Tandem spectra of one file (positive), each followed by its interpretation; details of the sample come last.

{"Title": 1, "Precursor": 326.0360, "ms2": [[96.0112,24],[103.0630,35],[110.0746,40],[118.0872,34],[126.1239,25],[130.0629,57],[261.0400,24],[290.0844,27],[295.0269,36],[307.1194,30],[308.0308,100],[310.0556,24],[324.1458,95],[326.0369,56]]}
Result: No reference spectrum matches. No confident formula. Fragments with one fitting formula: 118.0872 C5H12NO2+. RT 296 s.

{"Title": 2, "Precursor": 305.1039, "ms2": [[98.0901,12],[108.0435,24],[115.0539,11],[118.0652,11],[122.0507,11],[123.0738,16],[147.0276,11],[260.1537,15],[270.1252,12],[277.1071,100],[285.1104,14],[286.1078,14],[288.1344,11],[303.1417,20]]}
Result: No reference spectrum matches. No confident formula. Precursor loses CO to 277.1071. Fragments with one fitting formula: 118.0652 C8H8N+, 115.0539 C9H7+. RT 298 s.

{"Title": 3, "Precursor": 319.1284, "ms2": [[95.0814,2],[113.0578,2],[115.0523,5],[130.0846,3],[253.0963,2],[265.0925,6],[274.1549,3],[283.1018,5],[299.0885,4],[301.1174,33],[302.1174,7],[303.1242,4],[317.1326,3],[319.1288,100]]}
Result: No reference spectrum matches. Tentative formulas, best first: C14H20N2NaO5+ (67% of fragment height). Precursor loses H2O to 301.1174. RT 301 s.

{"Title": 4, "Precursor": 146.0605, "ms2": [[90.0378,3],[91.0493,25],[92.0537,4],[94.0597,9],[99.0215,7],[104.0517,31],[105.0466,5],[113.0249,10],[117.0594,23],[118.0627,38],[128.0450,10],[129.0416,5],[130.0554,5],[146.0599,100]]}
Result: Ion formula C9H8NO+; adduct and structure open. This scan alone may not settle the call. RT 305 s.

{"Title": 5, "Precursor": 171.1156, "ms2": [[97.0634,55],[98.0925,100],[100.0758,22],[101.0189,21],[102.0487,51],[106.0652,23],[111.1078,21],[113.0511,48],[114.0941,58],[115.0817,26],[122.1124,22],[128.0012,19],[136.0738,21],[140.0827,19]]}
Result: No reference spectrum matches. No confident formula. RT 305 s.

{"Title": 6, "Precursor": 153.1015, "ms2": [[93.0362,40],[94.0651,29,"C6H8N+ (loss of C2H5NO)"],[96.0576,29],[98.0980,35],[104.0470,42],[107.0710,10],[109.0669,29],[120.0581,48],[121.0914,19],[122.0823,51],[123.0898,26,"C7H11N2+ (loss of CH2O)"],[123.1556,13],[135.0900,100,"C8H11N2+ (loss of H2O)"]]}
Result: Best ion formula, uncertain: C8H13N2O+. RT 306 s.

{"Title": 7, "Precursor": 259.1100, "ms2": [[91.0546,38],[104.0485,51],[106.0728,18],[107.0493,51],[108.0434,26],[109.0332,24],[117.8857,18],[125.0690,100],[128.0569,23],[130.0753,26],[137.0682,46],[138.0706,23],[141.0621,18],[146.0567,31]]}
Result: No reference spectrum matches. No confident formula. RT 309 s.

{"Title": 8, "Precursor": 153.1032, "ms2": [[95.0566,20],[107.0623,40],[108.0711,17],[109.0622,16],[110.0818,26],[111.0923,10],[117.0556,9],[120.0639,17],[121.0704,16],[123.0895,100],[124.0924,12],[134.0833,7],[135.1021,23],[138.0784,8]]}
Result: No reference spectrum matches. No confident formula. Precursor loses C2H2O to 111.0923. Fragments with one fitting formula: 111.0923 C6H11N2+. RT 314 s.

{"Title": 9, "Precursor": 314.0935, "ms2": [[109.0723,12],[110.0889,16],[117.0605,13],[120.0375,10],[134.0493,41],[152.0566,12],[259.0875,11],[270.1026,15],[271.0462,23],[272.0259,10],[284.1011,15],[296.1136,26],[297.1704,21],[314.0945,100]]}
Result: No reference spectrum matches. No confident formula. Precursor loses CO2 to 270.1026. RT 323 s.

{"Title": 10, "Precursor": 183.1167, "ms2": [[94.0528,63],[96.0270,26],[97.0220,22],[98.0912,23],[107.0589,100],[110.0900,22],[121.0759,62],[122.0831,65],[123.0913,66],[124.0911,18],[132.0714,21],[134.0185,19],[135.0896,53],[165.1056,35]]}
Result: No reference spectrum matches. No confident formula. Precursor loses H2O to 165.1056. RT 328 s.

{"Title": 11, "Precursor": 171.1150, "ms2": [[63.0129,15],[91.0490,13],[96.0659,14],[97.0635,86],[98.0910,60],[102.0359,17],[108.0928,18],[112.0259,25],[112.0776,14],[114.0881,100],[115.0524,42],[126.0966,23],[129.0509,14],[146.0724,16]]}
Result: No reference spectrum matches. No confident formula. Precursor loses C4H8 to 115.0524. RT 329 s.

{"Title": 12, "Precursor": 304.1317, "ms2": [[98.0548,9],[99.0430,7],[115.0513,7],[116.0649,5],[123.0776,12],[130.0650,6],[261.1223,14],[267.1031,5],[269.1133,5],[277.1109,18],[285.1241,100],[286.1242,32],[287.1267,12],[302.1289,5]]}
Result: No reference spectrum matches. No confident formula. Precursor loses HNCO to 261.1223. Fragments with one fitting formula: 130.0650 C9H8N+. RT 332 s.

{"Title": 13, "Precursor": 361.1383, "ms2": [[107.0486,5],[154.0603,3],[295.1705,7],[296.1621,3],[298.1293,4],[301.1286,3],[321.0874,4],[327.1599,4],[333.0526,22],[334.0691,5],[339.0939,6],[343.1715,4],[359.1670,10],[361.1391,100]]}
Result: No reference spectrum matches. No confident formula. RT 341 s.

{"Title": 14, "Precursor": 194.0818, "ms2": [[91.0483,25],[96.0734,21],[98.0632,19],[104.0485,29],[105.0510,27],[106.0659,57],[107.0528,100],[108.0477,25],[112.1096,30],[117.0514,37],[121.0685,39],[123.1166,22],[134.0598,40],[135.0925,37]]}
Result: Best ion formula, uncertain: C10H12NO3+. Some main peaks are unassigned, so the spectrum may be mixed. RT 342 s.

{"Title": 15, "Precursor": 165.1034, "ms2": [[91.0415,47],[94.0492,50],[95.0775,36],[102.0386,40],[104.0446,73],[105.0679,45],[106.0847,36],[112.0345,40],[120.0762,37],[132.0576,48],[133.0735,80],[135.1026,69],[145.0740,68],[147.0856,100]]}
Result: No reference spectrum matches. No confident formula. RT 342 s.

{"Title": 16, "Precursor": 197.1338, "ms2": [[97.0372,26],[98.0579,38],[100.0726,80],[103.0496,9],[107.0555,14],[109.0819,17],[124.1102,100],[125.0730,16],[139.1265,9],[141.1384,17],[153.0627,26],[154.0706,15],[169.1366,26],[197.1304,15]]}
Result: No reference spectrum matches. No confident formula. Precursor loses CO to 169.1366. RT 344 s.

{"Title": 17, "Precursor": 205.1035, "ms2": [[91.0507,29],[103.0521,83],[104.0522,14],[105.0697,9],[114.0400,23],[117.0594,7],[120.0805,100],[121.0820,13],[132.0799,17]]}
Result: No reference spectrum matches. No confident formula. Precursor loses C3H9NO2 to 114.0400. Fragments with one fitting formula: 105.0697 C8H9+. RT 350 s.

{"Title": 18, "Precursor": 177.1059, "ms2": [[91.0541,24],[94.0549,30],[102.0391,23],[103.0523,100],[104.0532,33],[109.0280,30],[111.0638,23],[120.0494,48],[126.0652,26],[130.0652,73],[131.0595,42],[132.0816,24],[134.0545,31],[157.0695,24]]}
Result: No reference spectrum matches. No confident formula. RT 354 s.

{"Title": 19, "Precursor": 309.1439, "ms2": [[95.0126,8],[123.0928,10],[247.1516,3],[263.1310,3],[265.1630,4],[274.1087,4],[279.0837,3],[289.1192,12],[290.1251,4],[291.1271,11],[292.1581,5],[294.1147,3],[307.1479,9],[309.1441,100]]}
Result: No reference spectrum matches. No confident formula. Fragments with one fitting formula: 123.0928 C7H11N2+, 95.0126 C5H3O2+. RT 355 s.

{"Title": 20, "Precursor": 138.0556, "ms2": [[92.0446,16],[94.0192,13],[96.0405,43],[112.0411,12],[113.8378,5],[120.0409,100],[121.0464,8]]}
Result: Ion formula C7H8NO2+; adduct and structure open. This scan alone may not settle the call. Some main peaks are unassigned, so the spectrum may be mixed. RT 356 s.

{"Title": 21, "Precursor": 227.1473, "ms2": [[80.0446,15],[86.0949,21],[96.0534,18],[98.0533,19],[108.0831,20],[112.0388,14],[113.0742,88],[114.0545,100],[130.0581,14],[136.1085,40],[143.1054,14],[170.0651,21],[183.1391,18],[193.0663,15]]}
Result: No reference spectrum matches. No confident formula. Fragments with one fitting formula: 86.0949 C5H12N+. RT 365 s.

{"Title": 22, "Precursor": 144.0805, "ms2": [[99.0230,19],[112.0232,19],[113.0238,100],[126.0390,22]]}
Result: Best ion formula, uncertain: C10H10N+. Some main peaks are unassigned, so the spectrum may be mixed. RT 367 s.

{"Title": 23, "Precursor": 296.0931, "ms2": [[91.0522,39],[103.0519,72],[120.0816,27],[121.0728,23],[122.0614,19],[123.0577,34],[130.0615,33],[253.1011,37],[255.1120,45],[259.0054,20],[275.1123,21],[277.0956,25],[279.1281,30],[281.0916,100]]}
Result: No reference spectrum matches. No confident formula. RT 369 s.

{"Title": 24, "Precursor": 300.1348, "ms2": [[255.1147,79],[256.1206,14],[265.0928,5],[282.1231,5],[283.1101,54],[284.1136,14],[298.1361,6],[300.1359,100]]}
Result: Best ion formula, uncertain: C16H18N3O3+. Another ion of the same compound would help confirm this. RT 374 s.

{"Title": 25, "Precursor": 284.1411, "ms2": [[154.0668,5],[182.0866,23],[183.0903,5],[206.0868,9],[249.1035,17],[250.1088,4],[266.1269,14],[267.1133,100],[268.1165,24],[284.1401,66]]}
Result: Reads as metal adduct ion. RT 389 s.

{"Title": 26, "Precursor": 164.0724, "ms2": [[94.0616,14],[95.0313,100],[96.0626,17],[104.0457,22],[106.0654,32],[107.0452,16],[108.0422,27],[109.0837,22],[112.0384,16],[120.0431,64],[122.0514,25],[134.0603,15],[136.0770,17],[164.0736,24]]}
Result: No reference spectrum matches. No confident formula. Precursor loses CO to 136.0770, CH2O to 134.0603. Fragments with one fitting formula: 106.0654 C7H8N+. RT 395 s.

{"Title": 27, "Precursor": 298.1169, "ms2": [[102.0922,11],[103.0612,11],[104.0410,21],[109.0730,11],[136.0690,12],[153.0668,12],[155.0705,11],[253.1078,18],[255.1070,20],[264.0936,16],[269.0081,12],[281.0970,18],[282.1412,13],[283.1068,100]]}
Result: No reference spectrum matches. No confident formula. Fragments with one fitting formula: 102.0922 C5H12NO+. RT 396 s.

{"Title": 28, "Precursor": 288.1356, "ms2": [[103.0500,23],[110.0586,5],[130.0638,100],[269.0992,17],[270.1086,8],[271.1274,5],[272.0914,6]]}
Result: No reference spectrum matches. Tentative formulas, best first: C15H18N3O3+ (58% of fragment height). RT 401 s.

{"Title": 29, "Precursor": 388.2539, "ms2": [[101.0574,5],[114.0555,4],[125.0509,6],[133.0854,14,"C6H13O3+ from *CCOCCOCCO"],[283.1243,5],[288.1502,7],[289.1034,4],[327.2004,9,"C14H31O8+ from *OCCOCCOCCOCCOCCOCCOCCO"],[328.1206,6],[345.1161,4],[371.2246,100,"C16H35O9+ (loss of NH3)"],[372.2332,23],[386.1595,7]]}
Result: Likely Octaethylene glycol, OCCOCCOCCOCCOCCOCCOCCOCCO (C16H34O9, [M+NH4]+). This scan alone may not settle the call. RT 402 s.
Structure candidates for C16H34O9 [M+NH4]+, most likely first: Octaethylene glycol, OCCOCCOCCOCCOCCOCCOCCOCCO: 0.81; none of these: 0.19

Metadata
Organism or sample type: Bacillus subtilis
Mass spectrometer: micrOTOF-Q II
Study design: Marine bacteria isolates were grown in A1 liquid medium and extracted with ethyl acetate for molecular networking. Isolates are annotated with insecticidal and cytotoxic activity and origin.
Sample: insecticidal activity class: C; medium: A1 liquid medium; material: bacterial culture extract; method: C18 reverse phase, ESI positive, micrOTOF-Q II; extract: ethyl acetate
Title: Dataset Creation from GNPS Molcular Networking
Keywords: Marine, Bacteria
Repository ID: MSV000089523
